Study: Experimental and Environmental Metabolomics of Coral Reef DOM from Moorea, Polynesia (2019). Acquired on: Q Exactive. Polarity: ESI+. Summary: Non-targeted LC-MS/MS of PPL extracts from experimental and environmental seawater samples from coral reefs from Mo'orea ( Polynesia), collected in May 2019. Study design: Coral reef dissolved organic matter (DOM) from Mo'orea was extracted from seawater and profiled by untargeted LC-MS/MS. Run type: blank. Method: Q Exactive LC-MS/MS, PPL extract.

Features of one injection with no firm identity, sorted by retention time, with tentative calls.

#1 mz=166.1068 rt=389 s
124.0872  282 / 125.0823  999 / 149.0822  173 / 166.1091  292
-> Ion formula probably C7H12N5+. Confidence 0.90.
Peak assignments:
  166.1091 C7H12N5+ precursor
  149.0822 C7H9N4+ (NH3 lost)
  125.0823 C5H9N4+ (C2H3N lost)
  124.0872 C6H10N3+ (CH2N2 lost)

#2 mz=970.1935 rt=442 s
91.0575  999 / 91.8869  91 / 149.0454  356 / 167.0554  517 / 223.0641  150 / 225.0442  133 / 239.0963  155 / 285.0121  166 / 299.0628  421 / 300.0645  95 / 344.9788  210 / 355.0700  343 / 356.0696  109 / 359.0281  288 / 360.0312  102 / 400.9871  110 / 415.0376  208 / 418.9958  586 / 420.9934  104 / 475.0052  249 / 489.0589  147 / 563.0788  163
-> Likely siloxane background ion. Confidence 0.95.

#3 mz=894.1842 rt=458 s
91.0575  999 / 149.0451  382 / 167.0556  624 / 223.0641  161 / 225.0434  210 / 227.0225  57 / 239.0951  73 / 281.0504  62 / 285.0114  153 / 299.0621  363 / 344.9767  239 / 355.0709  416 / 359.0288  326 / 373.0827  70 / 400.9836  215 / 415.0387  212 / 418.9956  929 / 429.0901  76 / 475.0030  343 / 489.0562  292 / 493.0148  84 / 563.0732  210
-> Likely siloxane background ion. Confidence 0.95.

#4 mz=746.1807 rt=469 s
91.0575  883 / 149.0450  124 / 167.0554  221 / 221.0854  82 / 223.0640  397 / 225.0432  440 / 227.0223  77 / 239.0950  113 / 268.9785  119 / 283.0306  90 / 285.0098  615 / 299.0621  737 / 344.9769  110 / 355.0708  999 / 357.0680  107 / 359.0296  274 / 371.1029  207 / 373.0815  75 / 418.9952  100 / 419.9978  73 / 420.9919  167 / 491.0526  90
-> Likely siloxane background ion. Confidence 0.95.

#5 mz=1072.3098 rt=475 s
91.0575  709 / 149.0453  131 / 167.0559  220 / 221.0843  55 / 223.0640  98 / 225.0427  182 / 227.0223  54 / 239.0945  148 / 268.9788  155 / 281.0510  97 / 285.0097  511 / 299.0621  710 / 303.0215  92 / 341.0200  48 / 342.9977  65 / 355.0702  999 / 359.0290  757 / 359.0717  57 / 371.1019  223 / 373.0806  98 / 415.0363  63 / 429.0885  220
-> Likely siloxane background ion. Confidence 0.95.
